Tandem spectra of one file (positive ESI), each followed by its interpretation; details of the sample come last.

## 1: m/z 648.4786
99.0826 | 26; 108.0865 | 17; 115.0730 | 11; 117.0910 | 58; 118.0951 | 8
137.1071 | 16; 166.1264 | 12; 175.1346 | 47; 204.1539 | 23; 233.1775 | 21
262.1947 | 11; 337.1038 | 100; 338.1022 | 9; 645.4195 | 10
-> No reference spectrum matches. Formula: undetermined. Fragments with one fitting formula: 137.1071 C8H13N2+, 117.0910 C6H13O2+. RT 7.9 min.

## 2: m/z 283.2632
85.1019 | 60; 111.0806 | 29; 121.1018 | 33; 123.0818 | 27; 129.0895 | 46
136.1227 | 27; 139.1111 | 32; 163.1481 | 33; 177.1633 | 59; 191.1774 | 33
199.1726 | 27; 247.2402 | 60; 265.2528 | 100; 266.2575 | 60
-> Ion formula C18H35O2+; adduct and structure open. This scan alone may not settle the call. RT 7.6 min.

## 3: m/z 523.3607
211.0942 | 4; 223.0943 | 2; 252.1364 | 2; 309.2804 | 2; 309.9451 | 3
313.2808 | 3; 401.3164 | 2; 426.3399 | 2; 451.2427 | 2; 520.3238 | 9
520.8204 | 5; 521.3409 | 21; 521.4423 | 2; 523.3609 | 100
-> Ion formula probably C30H51O7+. This scan alone may not settle the call. RT 7.7 min.

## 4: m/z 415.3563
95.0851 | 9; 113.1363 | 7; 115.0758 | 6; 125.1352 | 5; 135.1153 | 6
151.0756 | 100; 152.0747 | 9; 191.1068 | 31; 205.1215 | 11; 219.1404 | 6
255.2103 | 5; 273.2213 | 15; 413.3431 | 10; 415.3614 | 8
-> Ion formula probably C28H47O2+. Likely class: Prenol lipids. Estimated probability 0.86. RT 7.8 min.
Peak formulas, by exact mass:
- m/z 95.0851 C7H11+
- m/z 115.0758 C6H11O2+
- m/z 151.0756 C9H11O2+
- m/z 191.1068 C12H15O2+
- m/z 205.1215 C13H17O2+
- m/z 255.2103 C19H27+ loss of C9H20O2
- m/z 273.2213 C19H29O+ loss of C9H18O
- m/z 415.3614 C28H47O2+ precursor
Possible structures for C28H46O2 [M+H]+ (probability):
- dehydro-gamma-tocopherol, Cc1c(O)cc2c(c1C)OC(C)(CCCC(C)CCCC(C)CCCC(C)C)C=C2, p=0.14
- CC(=CCCC(C)CCCC1(C)CCc2cc(O)c(C)c(C)c2O1)CCCC(C)C, p=0.10
- CC(=CCCC1(C)CCc2cc(O)c(C)c(C)c2O1)CCCC(C)CCCC(C)C, p=0.10
- CC(C)=CCCC(C)CCCC(C)CCCC1(C)CCc2cc(O)c(C)c(C)c2O1, p=0.06
- CC(C)=CCCC(C)CCCC(C)CCCC1(C)CCc2c(C)c(O)cc(C)c2O1, p=0.06
- something else, p=0.54

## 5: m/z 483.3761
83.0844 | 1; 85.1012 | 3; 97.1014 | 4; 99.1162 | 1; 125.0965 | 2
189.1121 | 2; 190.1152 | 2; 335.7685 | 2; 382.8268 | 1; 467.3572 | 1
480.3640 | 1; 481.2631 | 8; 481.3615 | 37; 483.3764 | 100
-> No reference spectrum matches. Formula: undetermined. Fragments with one fitting formula: 125.0965 C8H13O+, 97.1014 C7H13+, 85.1012 C6H13+. RT 7.7 min.

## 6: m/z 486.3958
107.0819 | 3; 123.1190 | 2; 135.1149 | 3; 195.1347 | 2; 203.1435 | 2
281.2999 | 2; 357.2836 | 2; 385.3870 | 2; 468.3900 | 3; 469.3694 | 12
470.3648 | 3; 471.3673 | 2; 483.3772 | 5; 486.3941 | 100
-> Ion formula probably C31H52NO3+. This scan alone may not settle the call. RT 7.9 min.

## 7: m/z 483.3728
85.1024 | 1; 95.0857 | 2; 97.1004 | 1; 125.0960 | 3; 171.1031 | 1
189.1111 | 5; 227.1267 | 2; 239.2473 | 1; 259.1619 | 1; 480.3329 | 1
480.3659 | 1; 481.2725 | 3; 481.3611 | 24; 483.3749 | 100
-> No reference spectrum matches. Formula: undetermined. Fragments with one fitting formula: 125.0960 C8H13O+, 95.0857 C7H11+. RT 7.7 min.

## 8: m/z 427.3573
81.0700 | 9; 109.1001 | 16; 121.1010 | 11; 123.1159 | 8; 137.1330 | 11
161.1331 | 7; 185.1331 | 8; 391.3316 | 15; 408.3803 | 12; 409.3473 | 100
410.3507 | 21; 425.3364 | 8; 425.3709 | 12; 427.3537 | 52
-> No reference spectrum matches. Formula candidates: C29H47O2+ 0.96. Assuming C29H47O2+: fragments: 409.3473 C29H45O+, 185.1331 C14H17+, 161.1331 C12H17+, 137.1330 C10H17+, 123.1159 C9H15+, 121.1010 C9H13+, 109.1001 C8H13+, 81.0700 C6H9+. Precursor loses H2O to 409.3473. RT 7.8 min.

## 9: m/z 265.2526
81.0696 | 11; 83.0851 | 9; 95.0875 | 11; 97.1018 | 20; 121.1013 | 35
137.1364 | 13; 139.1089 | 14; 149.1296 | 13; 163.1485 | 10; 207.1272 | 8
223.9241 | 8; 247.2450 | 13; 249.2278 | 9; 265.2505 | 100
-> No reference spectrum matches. Formula: undetermined. Fragments with one fitting formula: 163.1485 C12H19+, 121.1013 C9H13+, 97.1018 C7H13+, 83.0851 C6H11+, 81.0696 C6H9+. RT 7.6 min.

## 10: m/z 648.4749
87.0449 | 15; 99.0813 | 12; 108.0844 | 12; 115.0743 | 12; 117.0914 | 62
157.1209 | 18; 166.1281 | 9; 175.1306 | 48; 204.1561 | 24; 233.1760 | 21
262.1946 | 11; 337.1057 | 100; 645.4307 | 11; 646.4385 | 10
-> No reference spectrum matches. Formula: undetermined. Fragments with one fitting formula: 117.0914 C6H13O2+. RT 7.8 min.

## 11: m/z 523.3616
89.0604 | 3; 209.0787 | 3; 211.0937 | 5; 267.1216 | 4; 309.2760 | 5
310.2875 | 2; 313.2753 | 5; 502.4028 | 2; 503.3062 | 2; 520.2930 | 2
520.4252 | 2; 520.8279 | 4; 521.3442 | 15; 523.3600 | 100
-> Ion formula probably C30H51O7+. This scan alone may not settle the call. RT 7.7 min.

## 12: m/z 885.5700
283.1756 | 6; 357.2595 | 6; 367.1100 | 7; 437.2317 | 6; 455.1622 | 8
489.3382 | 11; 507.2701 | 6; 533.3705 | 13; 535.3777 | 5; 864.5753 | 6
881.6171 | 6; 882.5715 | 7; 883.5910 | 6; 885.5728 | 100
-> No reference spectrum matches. Formula: undetermined. RT 7.8 min.

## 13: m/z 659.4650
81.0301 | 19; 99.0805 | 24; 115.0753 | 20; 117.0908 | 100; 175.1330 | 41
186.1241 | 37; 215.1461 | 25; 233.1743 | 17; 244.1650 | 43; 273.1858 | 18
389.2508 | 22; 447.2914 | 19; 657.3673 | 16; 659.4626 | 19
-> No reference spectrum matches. Formula: undetermined. Fragments with one fitting formula: 117.0908 C6H13O2+, 115.0753 C6H11O2+, 99.0805 C6H11O+. RT 7.8 min.

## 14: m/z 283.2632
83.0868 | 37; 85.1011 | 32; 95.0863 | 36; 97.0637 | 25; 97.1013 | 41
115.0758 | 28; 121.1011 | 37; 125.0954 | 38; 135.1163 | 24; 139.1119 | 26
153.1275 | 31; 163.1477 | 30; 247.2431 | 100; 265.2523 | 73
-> Ion formula C18H35O2+; adduct and structure open. Estimated probability 1.00. RT 7.6 min.
Peak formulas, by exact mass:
- m/z 85.1011 C6H13+ loss of C12H22O2
- m/z 95.0863 C7H11+ loss of C11H24O2
- m/z 97.0637 C6H9O+ loss of C12H26O
- m/z 97.1013 C7H13+ loss of C11H22O2
- m/z 115.0758 C6H11O2+ loss of C12H24
- m/z 121.1011 C9H13+ loss of C9H22O2
- m/z 125.0954 C8H13O+ loss of C10H22O
- m/z 135.1163 C10H15+ loss of C8H20O2
- m/z 139.1119 C9H15O+ loss of C9H20O
- m/z 153.1275 C10H17O+ loss of C8H18O
- m/z 265.2523 C18H33O+ loss of H2O

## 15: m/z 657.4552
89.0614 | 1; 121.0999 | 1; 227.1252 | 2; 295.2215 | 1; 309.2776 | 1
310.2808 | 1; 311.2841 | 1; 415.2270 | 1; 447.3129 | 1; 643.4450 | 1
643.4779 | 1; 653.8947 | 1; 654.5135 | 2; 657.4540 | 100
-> Ion formula C34H66NaO10+; adduct and structure open. Another ion of the same compound would help confirm this. RT 7.6 min.

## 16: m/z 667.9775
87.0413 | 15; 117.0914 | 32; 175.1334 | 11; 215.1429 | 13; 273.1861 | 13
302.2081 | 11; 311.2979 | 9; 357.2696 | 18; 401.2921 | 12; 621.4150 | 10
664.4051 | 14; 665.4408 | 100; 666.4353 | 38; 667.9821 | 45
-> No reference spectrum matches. Formula: undetermined. Fragments with one fitting formula: 117.0914 C6H13O2+. RT 7.8 min.

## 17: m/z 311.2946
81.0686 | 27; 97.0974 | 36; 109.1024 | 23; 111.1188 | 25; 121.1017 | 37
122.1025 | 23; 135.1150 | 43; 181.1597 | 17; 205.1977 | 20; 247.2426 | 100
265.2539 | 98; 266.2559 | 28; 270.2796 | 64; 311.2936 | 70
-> C20H39O2+; most likely C20H38O2 as [M+H]+. No structure assigned. Much of the strong signal is not assigned to this ion. RT 7.6 min.

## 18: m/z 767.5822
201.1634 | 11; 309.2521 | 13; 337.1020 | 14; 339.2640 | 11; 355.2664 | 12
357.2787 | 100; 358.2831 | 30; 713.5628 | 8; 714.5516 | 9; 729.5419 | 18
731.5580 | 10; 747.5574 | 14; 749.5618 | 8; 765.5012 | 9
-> C48H79O7+; most likely C48H78O7 as [M+H]+. No structure assigned. Likely class: Steroids and steroid derivatives. Estimated probability 0.75. RT 7.8 min.
Peak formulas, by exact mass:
- m/z 201.1634 C15H21+
- m/z 357.2787 C24H37O2+
- m/z 731.5580 C48H75O5+ loss of 2 H2O

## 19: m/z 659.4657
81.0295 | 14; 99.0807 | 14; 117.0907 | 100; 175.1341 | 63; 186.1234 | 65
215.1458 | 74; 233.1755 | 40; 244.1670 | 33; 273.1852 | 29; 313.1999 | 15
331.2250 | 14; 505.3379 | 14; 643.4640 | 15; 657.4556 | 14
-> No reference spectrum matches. Formula: undetermined. Fragments with one fitting formula: 117.0907 C6H13O2+, 99.0807 C6H11O+. RT 7.8 min.

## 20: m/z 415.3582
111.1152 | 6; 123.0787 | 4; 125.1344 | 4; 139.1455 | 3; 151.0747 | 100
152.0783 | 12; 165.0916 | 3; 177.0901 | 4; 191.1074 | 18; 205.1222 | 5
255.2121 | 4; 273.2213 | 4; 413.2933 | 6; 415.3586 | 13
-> Ion formula probably C28H47O2+. This scan alone may not settle the call. Estimated probability 0.81. RT 7.8 min.
Peak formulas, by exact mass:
- m/z 151.0747 C9H11O2+
- m/z 191.1074 C12H15O2+
- m/z 205.1222 C13H17O2+
- m/z 415.3586 C28H47O2+ precursor
Possible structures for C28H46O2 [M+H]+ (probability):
- CC(C)=CCCC(C)CCCC(C)CCCC1(C)CCc2cc(O)c(C)c(C)c2O1, p=0.05
- CC(C)=CCCC(C)CCCC(C)CCCC1(C)CCc2c(C)c(O)cc(C)c2O1, p=0.03
- CC(=CCCC1(C)CCc2cc(O)c(C)c(C)c2O1)CCCC(C)CCCC(C)C, p=0.03
- CC(=CCCC(C)CCCC1(C)CCc2c(C)c(O)cc(C)c2O1)CCCC(C)C, p=0.03
- CC(=CCCC(C)CCCC1(C)CCc2cc(O)c(C)c(C)c2O1)CCCC(C)C, p=0.03
- something else, p=0.83

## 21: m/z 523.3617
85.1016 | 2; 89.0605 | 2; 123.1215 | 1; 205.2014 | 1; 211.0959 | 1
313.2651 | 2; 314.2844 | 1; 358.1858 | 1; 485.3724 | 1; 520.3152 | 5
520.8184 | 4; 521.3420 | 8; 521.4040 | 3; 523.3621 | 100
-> Ion formula probably C30H51O7+. This scan alone may not settle the call. RT 7.7 min.

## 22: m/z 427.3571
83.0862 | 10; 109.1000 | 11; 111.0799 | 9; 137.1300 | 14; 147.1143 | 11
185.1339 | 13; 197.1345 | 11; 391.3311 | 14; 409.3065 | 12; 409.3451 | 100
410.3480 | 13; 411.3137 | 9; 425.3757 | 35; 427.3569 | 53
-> Ion formula C29H47O2+; adduct and structure open. RT 7.8 min.

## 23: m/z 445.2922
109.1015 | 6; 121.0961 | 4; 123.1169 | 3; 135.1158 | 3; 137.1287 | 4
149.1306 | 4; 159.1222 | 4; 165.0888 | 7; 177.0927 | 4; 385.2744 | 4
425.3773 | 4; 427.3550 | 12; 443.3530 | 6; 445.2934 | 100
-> Ion formula probably C25H42NaO5+. Another ion of the same compound would help confirm this. RT 7.8 min.

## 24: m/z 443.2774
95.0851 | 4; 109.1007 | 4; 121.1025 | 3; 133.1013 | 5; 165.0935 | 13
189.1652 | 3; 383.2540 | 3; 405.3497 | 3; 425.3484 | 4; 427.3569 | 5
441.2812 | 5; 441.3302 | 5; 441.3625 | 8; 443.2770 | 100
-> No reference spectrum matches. Formula: undetermined. Fragments with one fitting formula: 133.1013 C10H13+, 109.1007 C8H13+, 95.0851 C7H11+. RT 7.6 min.

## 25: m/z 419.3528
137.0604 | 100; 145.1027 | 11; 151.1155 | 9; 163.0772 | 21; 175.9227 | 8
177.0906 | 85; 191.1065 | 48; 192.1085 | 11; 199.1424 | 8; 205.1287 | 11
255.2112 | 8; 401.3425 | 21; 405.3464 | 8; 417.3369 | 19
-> Ion formula probably C27H47O3+. Estimated probability 0.81. RT 7.6 min.
Peak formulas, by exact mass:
- m/z 137.0604 C8H9O2+
- m/z 177.0906 C11H13O2+
- m/z 191.1065 C12H15O2+
- m/z 401.3425 C27H45O2+ loss of H2O

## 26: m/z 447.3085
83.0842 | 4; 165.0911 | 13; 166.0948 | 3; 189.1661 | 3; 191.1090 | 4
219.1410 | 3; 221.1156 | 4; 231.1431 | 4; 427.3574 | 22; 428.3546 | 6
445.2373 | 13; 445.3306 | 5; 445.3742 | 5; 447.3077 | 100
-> Ion formula probably C25H44NaO5+. This scan alone may not settle the call. RT 7.6 min.

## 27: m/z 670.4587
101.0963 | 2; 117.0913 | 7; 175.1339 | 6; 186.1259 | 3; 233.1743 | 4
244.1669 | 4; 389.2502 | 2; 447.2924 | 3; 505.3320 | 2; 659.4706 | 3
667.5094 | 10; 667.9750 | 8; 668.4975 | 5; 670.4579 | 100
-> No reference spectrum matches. Formula: undetermined. Fragments with one fitting formula: 117.0913 C6H13O2+, 101.0963 C6H13O+. RT 7.8 min.

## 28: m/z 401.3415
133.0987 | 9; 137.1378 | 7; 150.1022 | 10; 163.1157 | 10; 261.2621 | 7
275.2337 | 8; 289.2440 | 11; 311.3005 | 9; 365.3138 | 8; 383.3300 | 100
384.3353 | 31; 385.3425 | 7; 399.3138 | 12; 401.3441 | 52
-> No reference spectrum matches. Formula: undetermined. Precursor loses H2O to 383.3300. Fragments with one fitting formula: 150.1022 C8H12N3+. RT 7.7 min.

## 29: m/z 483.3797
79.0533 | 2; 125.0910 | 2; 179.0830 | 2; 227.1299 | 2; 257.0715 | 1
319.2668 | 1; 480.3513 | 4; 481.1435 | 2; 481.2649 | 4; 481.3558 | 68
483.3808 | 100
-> Ion formula probably C30H52NaO3+. This scan alone may not settle the call. RT 7.7 min.

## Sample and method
Sample origin: Homo sapiens
Acquired on: maXis
Sample metadata: material: feces
Study: Danone fermentation study
